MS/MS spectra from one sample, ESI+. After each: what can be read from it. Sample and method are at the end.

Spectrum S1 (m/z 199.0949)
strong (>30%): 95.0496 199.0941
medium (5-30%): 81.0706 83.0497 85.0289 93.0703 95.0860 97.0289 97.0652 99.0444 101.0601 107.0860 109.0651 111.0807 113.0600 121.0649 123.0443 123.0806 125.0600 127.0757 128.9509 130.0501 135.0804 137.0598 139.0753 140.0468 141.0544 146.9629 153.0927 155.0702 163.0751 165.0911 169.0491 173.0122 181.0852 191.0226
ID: Neutral losses: H2O to 181.0852, 2 H2O to 163.0751. Fragments with one fitting formula: 130.0501 C5H8NO3+, 127.0757 C7H11O2+, 125.0600 C7H9O2+, 123.0443 C7H7O2+, 121.0649 C8H9O+, 113.0600 C6H9O2+, 111.0807 C7H11O+, 109.0651 C7H9O+, 101.0601 C5H9O2+, 99.0444 C5H7O2+. Formula: undetermined. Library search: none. It comes off at 34 s.

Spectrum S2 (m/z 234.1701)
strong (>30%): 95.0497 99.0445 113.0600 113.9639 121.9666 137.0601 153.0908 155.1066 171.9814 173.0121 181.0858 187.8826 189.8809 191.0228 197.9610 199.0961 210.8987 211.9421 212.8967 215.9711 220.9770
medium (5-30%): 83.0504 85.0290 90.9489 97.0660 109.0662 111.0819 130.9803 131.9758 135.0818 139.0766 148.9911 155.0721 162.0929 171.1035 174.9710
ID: C11H24NO4+; most likely C11H20O4 as [M+NH4]+. No structure assigned. Some main peaks are unassigned, so the spectrum may be mixed. It comes off at 34 s.

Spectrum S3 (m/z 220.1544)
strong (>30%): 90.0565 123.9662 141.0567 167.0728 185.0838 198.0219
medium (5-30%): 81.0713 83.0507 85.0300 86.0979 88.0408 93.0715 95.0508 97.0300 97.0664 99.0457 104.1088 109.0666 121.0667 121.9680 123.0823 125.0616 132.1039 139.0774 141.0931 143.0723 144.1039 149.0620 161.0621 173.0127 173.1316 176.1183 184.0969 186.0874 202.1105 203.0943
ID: Tentative composition C10H22NO4+. This scan alone may not settle the call. Some main peaks are unassigned, so the spectrum may be mixed. It comes off at 35 s.

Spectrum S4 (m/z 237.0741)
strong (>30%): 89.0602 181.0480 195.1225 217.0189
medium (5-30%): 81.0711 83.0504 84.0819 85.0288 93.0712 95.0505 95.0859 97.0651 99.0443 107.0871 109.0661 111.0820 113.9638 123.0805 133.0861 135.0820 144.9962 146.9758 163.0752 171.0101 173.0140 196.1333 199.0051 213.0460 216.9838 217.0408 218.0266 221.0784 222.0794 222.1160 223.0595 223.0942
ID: Tentative composition C10H14NaO5+. This ion alone may not settle the call. Some main peaks are unassigned, so the spectrum may be mixed. It comes off at 35 s.

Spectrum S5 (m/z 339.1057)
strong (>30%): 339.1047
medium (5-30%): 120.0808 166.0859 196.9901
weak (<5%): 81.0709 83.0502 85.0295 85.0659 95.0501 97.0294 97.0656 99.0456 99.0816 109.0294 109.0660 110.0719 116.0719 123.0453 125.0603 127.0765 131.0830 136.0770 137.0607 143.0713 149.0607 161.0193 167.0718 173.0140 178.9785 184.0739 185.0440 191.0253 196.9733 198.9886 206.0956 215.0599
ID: Fragments with one fitting formula: 125.0603 C7H9O2+, 120.0808 C8H10N+, 97.0656 C6H9O+. Often a marker: 120.0808 (phenylalanine immonium); isomers are possible. Formula: undetermined. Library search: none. It comes off at 35 s.

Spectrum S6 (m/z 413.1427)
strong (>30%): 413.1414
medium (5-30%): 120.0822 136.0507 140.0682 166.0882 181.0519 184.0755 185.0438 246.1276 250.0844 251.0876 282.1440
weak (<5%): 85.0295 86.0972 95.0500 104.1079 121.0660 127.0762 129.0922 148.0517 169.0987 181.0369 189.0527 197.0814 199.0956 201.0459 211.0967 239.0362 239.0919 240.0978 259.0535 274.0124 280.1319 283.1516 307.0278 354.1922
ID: Fragments with one fitting formula: 127.0762 C7H11O2+, 95.0500 C6H7O+, 86.0972 C5H12N+. Formula: undetermined. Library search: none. It comes off at 35 s.

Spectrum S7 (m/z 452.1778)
strong (>30%): 139.0389 [C7H7O3+] 141.0546 [C7H9O3+] 271.1185 [C13H19O6+] 272.1222
medium (5-30%): 85.0289 [C4H5O2+] 87.0446 [C4H7O2+] 97.0288 [C5H5O2+] 109.0288 [C6H5O2+] 115.0392 [C5H7O3+] 123.0441 [C7H7O2+] 127.0390 [C6H7O3+] 133.0497 [C5H9O4+] 145.0496 [C6H9O4+] 147.0459 165.0545 [C9H9O3+] 201.0244 [C4H9O9+] 207.0684 219.0651 [C12H11O4+] 237.0788 289.1291 [C13H21O7+] 291.0864 [C15H15O6+]
weak (<5%): 99.0449 140.0437 150.0779 151.0404 153.0559 163.0398 177.0572 181.0509 212.0730 228.1171 230.0847 267.0891 273.1280 290.1380 447.3526
ID: Tentatively COc1cc(OC2OC(COC3OCC(O)(CO)C3O)C(O)C(O)C2O)ccc1O or a related isomer (C18H26O12, [M+NH4]+). It comes off at 36 s.

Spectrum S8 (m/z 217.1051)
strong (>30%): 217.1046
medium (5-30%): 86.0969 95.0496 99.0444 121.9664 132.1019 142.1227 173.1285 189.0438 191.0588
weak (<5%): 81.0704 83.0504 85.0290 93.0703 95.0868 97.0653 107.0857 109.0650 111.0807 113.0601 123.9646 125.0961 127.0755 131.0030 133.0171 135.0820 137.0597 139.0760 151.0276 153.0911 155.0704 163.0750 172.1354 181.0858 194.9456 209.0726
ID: Fragments with one fitting formula: 107.0857 C8H11+, 93.0703 C7H9+, 86.0969 C5H12N+, 81.0704 C6H9+. Often a marker: 86.0969 (leucine or isoleucine immonium); isomers are possible. Formula: undetermined. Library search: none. It comes off at 38 s.

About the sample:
Listed for the study as a whole: Homo sapiens, environmental samples
Mass spectrometer: Orbitrap (Q-Exactive)
Preparation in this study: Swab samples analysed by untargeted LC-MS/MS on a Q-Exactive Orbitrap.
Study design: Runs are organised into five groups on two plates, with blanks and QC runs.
Material: swab
